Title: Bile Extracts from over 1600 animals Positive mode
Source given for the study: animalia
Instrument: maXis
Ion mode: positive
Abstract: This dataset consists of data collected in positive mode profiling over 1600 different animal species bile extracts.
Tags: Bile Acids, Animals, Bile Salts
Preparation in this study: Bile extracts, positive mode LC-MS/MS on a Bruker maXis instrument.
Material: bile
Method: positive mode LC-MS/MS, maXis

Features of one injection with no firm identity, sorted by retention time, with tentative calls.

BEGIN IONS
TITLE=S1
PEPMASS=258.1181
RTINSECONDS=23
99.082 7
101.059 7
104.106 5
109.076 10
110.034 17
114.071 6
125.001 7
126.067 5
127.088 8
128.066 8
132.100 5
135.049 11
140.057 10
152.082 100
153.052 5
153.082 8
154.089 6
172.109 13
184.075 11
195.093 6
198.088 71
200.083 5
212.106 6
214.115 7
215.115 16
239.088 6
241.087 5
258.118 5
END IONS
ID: Ion formula probably C9H16N5O4+.
Annotated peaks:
  m/z 101.059 C5H9O2+
  m/z 109.076 C6H9N2+
  m/z 110.034 C4H4N3O+
  m/z 126.067 C5H8N3O+
  m/z 152.082 C7H10N3O+
  m/z 172.109 C7H14N3O2+
  m/z 198.088 C8H12N3O3+
  m/z 215.115 C8H15N4O3+
  m/z 258.118 C9H16N5O4+ precursor

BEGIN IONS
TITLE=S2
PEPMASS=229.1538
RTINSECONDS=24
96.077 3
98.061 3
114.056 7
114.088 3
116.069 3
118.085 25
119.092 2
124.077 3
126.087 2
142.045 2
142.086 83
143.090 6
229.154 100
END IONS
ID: Likely Tmap, CC(C(=O)N1CCCC1C(=O)[O-])[N+](C)(C)C (C11H21N2O3, [M]+). This scan alone may not settle the call.
Annotated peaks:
  m/z 114.056 C5H8NO2+
  m/z 118.085 C5H12NO2+
  m/z 142.086 C7H12NO2+
  m/z 229.154 C11H21N2O3+ precursor
Ranked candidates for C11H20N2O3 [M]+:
  Tmap, CC(C(=O)N1CCCC1C(=O)[O-])[N+](C)(C)C: 0.72
  none of these: 0.28

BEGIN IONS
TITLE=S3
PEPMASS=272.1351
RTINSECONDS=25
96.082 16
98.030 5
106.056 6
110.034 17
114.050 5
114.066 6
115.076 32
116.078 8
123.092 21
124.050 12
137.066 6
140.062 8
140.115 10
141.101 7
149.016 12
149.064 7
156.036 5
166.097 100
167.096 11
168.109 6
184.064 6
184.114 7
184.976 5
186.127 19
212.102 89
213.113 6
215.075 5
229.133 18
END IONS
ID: Ion formula probably C10H18N5O4+.
Annotated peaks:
  m/z 96.082 C6H10N+
  m/z 110.034 C4H4N3O+
  m/z 114.066 C4H8N3O+
  m/z 115.076 C6H11O2+
  m/z 123.092 C7H11N2+
  m/z 124.050 C5H6N3O+
  m/z 166.097 C8H12N3O+
  m/z 212.102 C9H14N3O3+

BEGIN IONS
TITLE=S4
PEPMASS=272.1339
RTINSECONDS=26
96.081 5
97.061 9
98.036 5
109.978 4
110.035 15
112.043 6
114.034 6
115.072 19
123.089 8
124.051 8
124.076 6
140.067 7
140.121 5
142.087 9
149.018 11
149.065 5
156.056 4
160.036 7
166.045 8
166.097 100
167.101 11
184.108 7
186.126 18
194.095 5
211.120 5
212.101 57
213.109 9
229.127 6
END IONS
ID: Ion formula probably C10H18N5O4+.
Annotated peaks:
  m/z 96.081 C6H10N+
  m/z 98.036 C3H4N3O+
  m/z 110.035 C4H4N3O+
  m/z 124.051 C5H6N3O+
  m/z 124.076 C7H10NO+
  m/z 142.087 C7H12NO2+
  m/z 156.056 C9H6N3+
  m/z 166.097 C8H12N3O+
  m/z 184.108 C8H14N3O2+
  m/z 211.120 C9H15N4O2+

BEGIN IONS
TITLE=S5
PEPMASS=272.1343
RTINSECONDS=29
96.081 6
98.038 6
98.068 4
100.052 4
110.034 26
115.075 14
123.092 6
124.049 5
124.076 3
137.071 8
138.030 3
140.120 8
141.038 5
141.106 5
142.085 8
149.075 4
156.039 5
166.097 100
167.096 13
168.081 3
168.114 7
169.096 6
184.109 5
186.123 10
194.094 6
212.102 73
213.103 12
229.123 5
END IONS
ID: Ion formula probably C10H18N5O4+.
Annotated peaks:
  m/z 96.081 C6H10N+
  m/z 110.034 C4H4N3O+
  m/z 115.075 C6H11O2+
  m/z 123.092 C7H11N2+
  m/z 124.049 C5H6N3O+
  m/z 137.071 C7H9N2O+
  m/z 142.085 C7H12NO2+
  m/z 156.039 C5H6N3O3+
  m/z 166.097 C8H12N3O+
  m/z 168.114 C8H14N3O+
  m/z 184.109 C8H14N3O2+
  m/z 186.123 C8H16N3O2+
  m/z 194.094 C9H12N3O2+
  m/z 212.102 C9H14N3O3+

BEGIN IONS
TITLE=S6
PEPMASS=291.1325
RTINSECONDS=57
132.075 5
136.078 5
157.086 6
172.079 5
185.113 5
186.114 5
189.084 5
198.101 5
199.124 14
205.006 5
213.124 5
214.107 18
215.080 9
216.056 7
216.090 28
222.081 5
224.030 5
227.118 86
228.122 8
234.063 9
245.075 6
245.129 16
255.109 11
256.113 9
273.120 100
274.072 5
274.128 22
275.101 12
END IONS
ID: Ion C15H19N2O4+, likely [M+H]+ of C15H18N2O4; structure open.
Annotated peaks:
  m/z 157.086 C8H13O3+
  m/z 214.107 C10H16NO4+
  m/z 215.080 C12H11N2O2+
  m/z 227.118 C14H15N2O+
  m/z 245.129 C14H17N2O2+
  m/z 275.101 C14H15N2O4+

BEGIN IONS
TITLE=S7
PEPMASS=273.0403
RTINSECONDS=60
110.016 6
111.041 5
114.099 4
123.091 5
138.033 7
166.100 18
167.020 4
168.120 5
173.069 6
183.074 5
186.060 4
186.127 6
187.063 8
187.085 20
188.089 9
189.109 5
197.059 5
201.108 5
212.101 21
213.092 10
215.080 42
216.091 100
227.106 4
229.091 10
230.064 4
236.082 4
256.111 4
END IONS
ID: Ion formula probably C10H10N4NaO2S+. Another ion of the same compound would help confirm this. Much of the strong signal is not assigned to this ion.

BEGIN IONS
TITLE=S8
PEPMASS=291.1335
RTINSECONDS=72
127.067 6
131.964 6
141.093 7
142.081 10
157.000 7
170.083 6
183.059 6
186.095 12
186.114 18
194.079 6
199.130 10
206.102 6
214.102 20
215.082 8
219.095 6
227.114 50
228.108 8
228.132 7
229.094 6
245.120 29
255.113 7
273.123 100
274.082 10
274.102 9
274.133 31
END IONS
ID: Ion formula probably C15H19N2O4+.
Annotated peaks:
  m/z 215.082 C12H11N2O2+
  m/z 255.113 C15H15N2O2+
  m/z 273.123 C15H17N2O3+
